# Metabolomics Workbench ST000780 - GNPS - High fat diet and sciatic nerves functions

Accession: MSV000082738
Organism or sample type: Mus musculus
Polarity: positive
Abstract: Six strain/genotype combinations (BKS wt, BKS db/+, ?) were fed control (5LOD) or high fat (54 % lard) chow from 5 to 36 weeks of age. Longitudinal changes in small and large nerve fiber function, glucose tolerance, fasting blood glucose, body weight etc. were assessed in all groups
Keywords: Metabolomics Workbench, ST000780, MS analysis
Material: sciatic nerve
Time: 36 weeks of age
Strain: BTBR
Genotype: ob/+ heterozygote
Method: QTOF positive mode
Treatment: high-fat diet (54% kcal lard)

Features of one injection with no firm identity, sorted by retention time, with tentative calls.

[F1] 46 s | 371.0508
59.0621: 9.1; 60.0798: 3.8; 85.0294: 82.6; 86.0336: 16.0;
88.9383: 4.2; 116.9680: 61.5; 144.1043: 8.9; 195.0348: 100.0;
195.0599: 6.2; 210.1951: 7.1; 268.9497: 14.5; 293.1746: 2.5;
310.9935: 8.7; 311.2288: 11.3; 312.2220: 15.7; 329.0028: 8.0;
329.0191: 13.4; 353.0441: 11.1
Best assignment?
Low-mass fragments fit 85.0294 C4H5O2+. Ranked ion formulas (unconfirmed): C15H16FN2O4S2+ (62% of fragment height). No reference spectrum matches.

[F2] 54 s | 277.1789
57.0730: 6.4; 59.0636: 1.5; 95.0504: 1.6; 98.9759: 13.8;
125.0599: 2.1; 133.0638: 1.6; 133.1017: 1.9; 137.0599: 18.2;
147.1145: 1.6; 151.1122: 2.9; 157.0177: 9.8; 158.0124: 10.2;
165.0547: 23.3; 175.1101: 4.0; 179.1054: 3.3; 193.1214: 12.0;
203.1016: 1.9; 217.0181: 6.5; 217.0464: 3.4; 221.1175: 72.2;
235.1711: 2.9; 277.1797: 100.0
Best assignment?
Mass differences fit C4H8 to 221.1175. Likely formula C17H24O3 ([M+H]+, ion C17H25O3+).

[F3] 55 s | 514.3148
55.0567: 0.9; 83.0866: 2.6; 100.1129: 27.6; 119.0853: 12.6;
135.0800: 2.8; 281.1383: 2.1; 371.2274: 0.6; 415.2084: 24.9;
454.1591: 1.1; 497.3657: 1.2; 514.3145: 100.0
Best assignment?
Low-mass fragments fit 119.0853 C9H11+, 100.1129 C6H14N+, 83.0866 C6H11+. No confident formula. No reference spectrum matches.

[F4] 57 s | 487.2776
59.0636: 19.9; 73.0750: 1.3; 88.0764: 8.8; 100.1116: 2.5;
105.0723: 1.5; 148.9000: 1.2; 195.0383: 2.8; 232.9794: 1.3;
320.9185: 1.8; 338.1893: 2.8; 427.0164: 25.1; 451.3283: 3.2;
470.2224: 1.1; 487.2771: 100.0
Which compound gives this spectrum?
Low-mass fragments fit 100.1116 C6H14N+, 88.0764 C4H10NO+, 73.0750 C3H9N2+. No confident formula. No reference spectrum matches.

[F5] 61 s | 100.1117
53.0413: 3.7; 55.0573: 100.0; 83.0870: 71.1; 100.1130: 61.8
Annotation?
Composition C6H14N+; not identified further.

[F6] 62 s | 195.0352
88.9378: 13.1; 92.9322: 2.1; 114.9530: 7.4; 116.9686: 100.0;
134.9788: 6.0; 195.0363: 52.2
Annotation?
Likely inorganic or metal-containing ion.

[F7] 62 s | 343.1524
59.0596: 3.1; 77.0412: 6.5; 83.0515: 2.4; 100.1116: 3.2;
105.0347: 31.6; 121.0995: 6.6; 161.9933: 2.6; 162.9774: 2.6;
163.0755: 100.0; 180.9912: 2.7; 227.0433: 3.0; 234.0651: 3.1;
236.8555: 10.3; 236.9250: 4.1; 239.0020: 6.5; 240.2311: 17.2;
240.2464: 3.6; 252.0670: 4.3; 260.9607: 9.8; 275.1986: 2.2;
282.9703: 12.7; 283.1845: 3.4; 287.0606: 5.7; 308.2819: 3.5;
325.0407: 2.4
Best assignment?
[M+H]+ of C20H22O5; best candidate, uncertain: Di(propylene glycol) dibenzoate, CC(COCC(C)OC(=O)c1ccccc1)OC(=O)c1ccccc1.
Possible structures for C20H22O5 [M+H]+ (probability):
- 67% Di(propylene glycol) dibenzoate, CC(COCC(C)OC(=O)c1ccccc1)OC(=O)c1ccccc1
- 8% 3-(3-benzoyloxypropoxy)propyl benzoate, O=C(OCCCOCCCOC(=O)c1ccccc1)c1ccccc1
- 7% 2-(2-benzoyloxypropoxy)propyl benzoate, CC(COC(=O)c1ccccc1)OCC(C)OC(=O)c1ccccc1
- 18% other

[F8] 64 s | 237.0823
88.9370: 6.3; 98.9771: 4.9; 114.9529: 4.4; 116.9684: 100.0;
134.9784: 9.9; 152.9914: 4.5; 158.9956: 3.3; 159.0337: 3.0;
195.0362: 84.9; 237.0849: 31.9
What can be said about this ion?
Probably not a sample metabolite as such: calcium adduct ion, CaC8H21O3S+.

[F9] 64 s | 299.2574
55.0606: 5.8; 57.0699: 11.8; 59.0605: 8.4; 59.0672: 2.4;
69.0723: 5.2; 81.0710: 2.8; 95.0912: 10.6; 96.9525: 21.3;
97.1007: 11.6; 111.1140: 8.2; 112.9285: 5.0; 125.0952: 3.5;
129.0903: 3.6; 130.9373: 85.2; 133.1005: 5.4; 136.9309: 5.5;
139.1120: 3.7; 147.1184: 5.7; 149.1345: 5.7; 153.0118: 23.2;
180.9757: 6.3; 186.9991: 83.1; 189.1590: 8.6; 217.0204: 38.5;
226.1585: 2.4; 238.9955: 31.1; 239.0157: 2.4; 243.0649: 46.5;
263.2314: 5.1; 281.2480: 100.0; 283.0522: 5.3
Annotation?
Mass differences fit H2O to 281.2480. Tentative composition C18H35O3+. Some main peaks are unassigned, so the spectrum may be mixed.

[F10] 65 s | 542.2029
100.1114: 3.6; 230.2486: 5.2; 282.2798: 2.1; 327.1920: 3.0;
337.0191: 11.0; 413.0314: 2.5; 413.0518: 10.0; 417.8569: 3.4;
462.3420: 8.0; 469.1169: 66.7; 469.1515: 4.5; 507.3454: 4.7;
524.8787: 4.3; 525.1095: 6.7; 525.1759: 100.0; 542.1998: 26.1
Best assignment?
Ranked ion formulas (unconfirmed): C25H36NO10S+ (65% of fragment height). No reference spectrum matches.

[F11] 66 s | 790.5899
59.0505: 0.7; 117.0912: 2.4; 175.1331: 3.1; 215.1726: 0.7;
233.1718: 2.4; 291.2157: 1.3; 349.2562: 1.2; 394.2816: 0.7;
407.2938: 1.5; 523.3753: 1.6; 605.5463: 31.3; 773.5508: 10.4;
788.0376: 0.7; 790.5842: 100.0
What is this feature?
Likely formula C39H80O14 ([M+NH4]+, ion C39H84NO14+).

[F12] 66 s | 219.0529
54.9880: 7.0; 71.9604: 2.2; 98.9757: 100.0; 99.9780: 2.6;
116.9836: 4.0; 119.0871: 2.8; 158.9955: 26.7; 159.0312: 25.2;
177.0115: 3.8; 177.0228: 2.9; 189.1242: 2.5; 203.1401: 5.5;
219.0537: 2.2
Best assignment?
Likely metal adduct ion.

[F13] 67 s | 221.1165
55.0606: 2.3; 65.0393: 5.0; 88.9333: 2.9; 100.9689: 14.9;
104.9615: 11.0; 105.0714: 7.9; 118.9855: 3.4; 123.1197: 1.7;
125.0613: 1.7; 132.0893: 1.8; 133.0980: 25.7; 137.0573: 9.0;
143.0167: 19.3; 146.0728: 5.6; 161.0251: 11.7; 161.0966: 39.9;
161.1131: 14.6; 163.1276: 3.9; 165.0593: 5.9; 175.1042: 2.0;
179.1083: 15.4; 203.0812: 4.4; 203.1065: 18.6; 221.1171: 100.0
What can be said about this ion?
Mass differences fit H2O to 203.1065, C2H4O2 to 161.0966. Composition C13H17O3+; not identified further.

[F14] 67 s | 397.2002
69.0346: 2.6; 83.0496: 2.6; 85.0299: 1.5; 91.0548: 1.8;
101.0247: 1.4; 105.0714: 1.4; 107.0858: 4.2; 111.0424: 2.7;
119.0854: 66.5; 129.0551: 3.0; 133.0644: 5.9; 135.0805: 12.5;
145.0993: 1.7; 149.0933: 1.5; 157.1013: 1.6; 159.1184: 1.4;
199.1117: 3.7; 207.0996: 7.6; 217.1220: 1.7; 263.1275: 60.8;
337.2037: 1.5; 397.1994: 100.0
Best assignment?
Composition C24H29O5+; not identified further.
Possible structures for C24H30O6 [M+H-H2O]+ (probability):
- 21% Dimethyldibenzylidene sorbitol, Cc1ccc(C2OC3COC(c4ccc(C)c(C)c4)OC3C(C(O)CO)O2)cc1C
- 4% Cc1ccc(C)c(C2OC3COC(c4cc(C)ccc4C)OC3C(C(O)CO)O2)c1
- 75% other

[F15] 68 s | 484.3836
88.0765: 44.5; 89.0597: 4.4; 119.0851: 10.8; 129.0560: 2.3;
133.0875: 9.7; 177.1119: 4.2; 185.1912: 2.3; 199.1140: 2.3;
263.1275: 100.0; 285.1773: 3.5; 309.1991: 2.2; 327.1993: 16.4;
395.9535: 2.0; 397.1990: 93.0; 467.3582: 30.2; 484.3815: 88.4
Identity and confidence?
Mass differences fit NH3 to 467.3582. Tentative composition C24H54NO8+.

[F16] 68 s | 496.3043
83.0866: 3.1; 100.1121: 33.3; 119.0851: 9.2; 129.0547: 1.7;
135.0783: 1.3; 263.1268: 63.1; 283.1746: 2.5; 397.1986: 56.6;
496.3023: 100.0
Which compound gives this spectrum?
Low-mass fragments fit 119.0851 C9H11+, 100.1121 C6H14N+. Ranked ion formulas (unconfirmed): C30H42NO5+ (78% of fragment height); C23H47NO8P+ (84% of fragment height). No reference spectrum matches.
